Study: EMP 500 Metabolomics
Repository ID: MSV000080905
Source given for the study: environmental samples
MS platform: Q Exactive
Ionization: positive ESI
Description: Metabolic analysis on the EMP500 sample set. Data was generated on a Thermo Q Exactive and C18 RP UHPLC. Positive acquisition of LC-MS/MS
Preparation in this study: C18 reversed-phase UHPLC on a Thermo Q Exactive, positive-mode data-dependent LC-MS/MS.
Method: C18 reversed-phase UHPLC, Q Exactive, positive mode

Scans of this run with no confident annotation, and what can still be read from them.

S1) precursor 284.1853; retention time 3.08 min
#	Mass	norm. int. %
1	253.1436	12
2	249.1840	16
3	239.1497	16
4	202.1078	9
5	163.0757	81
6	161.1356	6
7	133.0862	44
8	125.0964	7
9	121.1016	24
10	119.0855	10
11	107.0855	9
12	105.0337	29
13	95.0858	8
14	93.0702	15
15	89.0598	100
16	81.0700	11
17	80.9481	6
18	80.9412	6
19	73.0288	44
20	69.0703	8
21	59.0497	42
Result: Likely formula C15H22O4 ([M+NH4]+, ion C15H26NO4+). A better scan would help confirm this. Estimated probability 0.84.
Peaks:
  59.0497: C3H7O+
  69.0703: C5H9+
  73.0288: C3H5O2+
  81.0700: C6H9+
  93.0702: C7H9+
  95.0858: C7H11+
  105.0337: C7H5O+
  107.0855: C8H11+
  119.0855: C9H11+
  121.1016: C9H13+
  125.0964: C8H13O+
  202.1078: C9H16NO4+
  253.1436: C14H21O4+

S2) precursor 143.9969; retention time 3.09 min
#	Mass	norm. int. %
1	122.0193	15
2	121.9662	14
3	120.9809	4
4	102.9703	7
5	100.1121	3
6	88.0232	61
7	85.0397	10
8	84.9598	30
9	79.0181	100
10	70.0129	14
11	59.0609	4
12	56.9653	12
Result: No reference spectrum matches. Formula: undetermined. Small ions: 79.0181 C5H3O+.

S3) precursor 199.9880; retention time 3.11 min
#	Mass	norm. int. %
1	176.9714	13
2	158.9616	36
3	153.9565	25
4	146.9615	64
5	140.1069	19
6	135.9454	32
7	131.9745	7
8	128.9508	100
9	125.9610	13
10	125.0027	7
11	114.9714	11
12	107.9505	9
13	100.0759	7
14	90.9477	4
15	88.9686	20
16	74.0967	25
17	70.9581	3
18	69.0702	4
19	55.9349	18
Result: Reads as inorganic or metal-containing ion. Estimated probability 0.80.

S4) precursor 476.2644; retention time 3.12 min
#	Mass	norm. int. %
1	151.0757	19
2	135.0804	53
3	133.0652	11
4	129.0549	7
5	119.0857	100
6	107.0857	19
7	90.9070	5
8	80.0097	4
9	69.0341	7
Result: Ion formula probably C26H38NO7+. Estimated probability 0.61.
Peaks:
  69.0341: C4H5O+
  107.0857: C8H11+
  119.0857: C9H11+
  129.0549: C6H9O3+
  133.0652: C9H9O+
  135.0804: C9H11O+
  151.0757: C9H11O2+

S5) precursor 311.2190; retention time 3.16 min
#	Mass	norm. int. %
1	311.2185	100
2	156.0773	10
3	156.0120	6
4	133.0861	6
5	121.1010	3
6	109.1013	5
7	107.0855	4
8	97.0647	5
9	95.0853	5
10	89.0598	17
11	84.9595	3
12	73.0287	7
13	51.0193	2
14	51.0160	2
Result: Likely formula C16H32O4 ([M+Na]+, ion C16H32NaO4+). Another ion of the same compound would help confirm this. Estimated probability 0.84.
Peaks:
  73.0287: C3H5O2+
  95.0853: C7H11+
  97.0647: C6H9O+
  107.0855: C8H11+
  109.1013: C8H13+
  121.1010: C9H13+
  311.2185: precursor

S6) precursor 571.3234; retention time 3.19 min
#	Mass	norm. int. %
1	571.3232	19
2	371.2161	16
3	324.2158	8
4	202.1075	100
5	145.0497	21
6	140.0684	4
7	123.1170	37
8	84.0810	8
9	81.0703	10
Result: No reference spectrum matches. Formula: undetermined. Small ions: 145.0497 C6H9O4+, 123.1170 C9H15+, 84.0810 C5H10N+, 81.0703 C6H9+.

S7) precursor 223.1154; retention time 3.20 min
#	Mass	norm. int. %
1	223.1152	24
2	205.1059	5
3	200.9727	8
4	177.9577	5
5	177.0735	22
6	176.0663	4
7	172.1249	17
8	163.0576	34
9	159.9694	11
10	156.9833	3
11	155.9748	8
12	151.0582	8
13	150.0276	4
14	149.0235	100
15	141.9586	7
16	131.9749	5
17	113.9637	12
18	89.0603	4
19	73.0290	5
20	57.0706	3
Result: Ion formula probably C13H19OS+. This spectrum alone may not be enough to confirm it. Much of the strong signal is not assigned to this ion.

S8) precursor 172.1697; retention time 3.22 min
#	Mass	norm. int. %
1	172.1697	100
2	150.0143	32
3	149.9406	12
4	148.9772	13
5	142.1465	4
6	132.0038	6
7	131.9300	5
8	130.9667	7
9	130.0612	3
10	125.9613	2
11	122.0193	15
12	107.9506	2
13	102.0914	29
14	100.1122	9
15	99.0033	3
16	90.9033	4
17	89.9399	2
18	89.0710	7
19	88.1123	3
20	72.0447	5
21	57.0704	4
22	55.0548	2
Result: Likely formula C10H21NO ([M+H]+, ion C10H22NO+).

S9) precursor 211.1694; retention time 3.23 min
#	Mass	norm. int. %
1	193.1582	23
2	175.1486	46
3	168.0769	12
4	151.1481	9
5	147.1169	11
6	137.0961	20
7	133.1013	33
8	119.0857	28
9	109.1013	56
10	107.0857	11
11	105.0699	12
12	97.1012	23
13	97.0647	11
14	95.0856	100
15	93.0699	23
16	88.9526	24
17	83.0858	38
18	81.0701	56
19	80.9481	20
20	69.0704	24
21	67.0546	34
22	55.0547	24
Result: Likely the lipid FA 13:1;O (C13H24O3, [M+H-H2O]+). Estimated probability 0.73.
Peaks:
  55.0547: C4H7+
  67.0546: C5H7+
  69.0704: C5H9+
  81.0701: C6H9+
  83.0858: C6H11+
  93.0699: C7H9+
  95.0856: C7H11+
  97.0647: C6H9O+
  97.1012: C7H13+
  105.0699: C8H9+
  107.0857: C8H11+
  109.1013: C8H13+
  133.1013: C10H13+
  137.0961: C9H13O+
  147.1169: C11H15+
  151.1481: C11H19+
  175.1486: C13H19+
  193.1582: C13H21O+

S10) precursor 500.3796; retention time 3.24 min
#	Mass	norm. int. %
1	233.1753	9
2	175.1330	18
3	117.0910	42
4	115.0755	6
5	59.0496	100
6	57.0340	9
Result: [M+NH4]+ of C24H50O9; best candidate, uncertain: PPG (8), CC(O)COC(C)COC(C)COC(C)COC(C)COC(C)COC(C)COC(C)CO. Likely class: Organooxygen compounds. Estimated probability 0.63.
Candidates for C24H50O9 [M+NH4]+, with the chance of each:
  PPG (8), CC(O)COC(C)COC(C)COC(C)COC(C)COC(C)COC(C)COC(C)CO 63%
  CC(O)COC(C)COC(C)COC(C)COCC(C)OCC(C)OCC(C)OCC(C)O 6%
  not listed 31%
Peaks:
  57.0340: C3H5O+
  59.0496: C3H7O+
  115.0755: C6H11O2+
  117.0910: C6H13O2+
  175.1330: C9H19O3+
  233.1753: C12H25O4+

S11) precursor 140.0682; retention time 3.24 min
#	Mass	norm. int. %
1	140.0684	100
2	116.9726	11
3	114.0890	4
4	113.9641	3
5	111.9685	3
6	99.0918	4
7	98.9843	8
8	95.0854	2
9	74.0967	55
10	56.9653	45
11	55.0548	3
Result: Ion formula probably C5H11NNaO2+. This spectrum alone may not be enough to confirm it. Much of the strong signal is not assigned to this ion.

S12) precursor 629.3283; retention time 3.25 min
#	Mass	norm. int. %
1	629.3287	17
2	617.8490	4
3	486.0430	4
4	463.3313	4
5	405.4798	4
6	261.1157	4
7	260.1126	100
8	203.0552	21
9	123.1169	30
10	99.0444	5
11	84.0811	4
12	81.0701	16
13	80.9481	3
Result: Ion formula probably C30H49N2O12+. Estimated probability 0.70.
Peaks:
  81.0701: C6H9+
  99.0444: C5H7O2+
  123.1169: C9H15+
  203.0552: C8H11O6+
  260.1126: C11H18NO6+
  629.3287: precursor

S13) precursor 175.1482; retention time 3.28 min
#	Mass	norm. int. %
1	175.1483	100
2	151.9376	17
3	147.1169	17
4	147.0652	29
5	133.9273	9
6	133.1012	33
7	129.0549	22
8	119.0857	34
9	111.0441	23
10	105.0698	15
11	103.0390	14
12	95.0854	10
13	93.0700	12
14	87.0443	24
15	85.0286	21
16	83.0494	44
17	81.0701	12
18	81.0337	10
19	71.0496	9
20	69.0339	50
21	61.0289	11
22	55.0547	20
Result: Ion formula probably C13H19+. Possibly formed in the source. Much of the strong signal is not assigned to this ion.

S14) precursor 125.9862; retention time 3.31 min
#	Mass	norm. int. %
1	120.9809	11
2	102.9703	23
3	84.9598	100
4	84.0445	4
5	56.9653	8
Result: Probably not a sample metabolite as such: calcium adduct ion, CaC3H4NO2+. Estimated probability 0.65.

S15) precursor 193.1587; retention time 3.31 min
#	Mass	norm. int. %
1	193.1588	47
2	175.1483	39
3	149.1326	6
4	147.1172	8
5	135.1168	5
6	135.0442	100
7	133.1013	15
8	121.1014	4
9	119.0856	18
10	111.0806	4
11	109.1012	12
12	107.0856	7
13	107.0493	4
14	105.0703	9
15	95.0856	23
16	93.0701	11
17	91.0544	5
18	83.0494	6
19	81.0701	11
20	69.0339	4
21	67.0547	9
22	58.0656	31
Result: The ion is C13H21O+. Possibly formed in the source.

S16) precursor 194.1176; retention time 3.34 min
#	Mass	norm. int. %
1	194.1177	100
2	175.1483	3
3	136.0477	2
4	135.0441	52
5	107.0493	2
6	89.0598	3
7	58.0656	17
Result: [M]+ of C11H16NO2; best candidate, uncertain: (4-carboxyphenyl)methyl-trimethylazanium, C[N+](C)(C)Cc1ccc(C(=O)O)cc1. Estimated probability 0.56.
Candidates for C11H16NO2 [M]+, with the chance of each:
  (4-carboxyphenyl)methyl-trimethylazanium, C[N+](C)(C)Cc1ccc(C(=O)O)cc1 56%
  (3-carboxyphenyl)methyl-trimethylazanium, C[N+](C)(C)Cc1cccc(C(=O)O)c1 6%
  not listed 38%
Peaks:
  58.0656: C3H8N+
  107.0493: C7H7O+
  135.0441: C8H7O2+
  194.1177: precursor

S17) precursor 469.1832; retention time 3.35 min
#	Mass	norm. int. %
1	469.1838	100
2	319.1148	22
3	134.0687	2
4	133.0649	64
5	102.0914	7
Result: Ion formula probably C24H30NaO8+. Another ion of the same compound would help confirm this. Estimated probability 0.69.
Peaks:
  133.0649: C9H9O+
  319.1148: C15H20NaO6+
  469.1838: precursor

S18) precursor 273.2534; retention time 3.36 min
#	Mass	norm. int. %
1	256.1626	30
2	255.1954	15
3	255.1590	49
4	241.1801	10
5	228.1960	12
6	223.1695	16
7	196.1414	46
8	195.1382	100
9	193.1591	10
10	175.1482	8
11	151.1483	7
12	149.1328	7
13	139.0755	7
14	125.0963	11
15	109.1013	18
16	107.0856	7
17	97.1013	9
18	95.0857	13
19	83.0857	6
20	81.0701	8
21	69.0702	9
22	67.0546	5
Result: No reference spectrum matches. Formula: undetermined. Mass differences fit C2H7N to 228.1960. Small ions: 97.1013 C7H13+, 83.0857 C6H11+, 69.0702 C5H9+, 67.0546 C5H7+.

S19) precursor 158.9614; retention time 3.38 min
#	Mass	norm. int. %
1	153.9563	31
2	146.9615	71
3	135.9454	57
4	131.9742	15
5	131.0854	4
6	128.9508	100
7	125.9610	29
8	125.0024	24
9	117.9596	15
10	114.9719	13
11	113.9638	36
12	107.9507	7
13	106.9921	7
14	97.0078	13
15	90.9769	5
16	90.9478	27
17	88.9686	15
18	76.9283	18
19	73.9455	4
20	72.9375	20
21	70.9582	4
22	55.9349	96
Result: Reads as inorganic or metal-containing ion. Estimated probability 0.80.

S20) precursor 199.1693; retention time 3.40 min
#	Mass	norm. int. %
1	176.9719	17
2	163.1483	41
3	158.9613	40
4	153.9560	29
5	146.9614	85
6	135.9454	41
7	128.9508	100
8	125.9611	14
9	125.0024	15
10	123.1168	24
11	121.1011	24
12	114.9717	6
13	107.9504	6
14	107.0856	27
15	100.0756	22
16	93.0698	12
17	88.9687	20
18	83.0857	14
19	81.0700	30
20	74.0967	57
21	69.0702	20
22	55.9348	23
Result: The ion is C12H23O2+. Much of the strong signal is not assigned to this ion.

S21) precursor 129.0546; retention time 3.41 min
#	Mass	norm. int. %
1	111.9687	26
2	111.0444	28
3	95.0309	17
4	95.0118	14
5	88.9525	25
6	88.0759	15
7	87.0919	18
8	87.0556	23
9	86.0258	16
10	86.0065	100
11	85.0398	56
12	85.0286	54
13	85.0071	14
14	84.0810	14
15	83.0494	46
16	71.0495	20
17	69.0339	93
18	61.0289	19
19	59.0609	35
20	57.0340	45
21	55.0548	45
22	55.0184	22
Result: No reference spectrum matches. Formula: undetermined. Mass differences fit H2O to 111.0444, CH2O2 to 83.0494, C2H4O2 to 69.0339, C2H2O3 to 55.0548. Small ions: 111.0444 C6H7O2+, 87.0556 C3H7N2O+, 85.0398 C3H5N2O+, 85.0286 C4H5O2+, 83.0494 C5H7O+, 71.0495 C4H7O+, 69.0339 C4H5O+, 61.0289 C2H5O2+, 59.0609 C2H7N2+, 57.0340 C3H5O+, 55.0548 C4H7+, 55.0184 C3H3O+.

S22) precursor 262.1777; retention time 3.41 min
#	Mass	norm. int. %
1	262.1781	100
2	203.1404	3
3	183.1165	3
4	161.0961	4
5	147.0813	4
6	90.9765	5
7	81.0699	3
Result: The ion is C14H25NNaO2+. Another ion of the same compound would help confirm this.
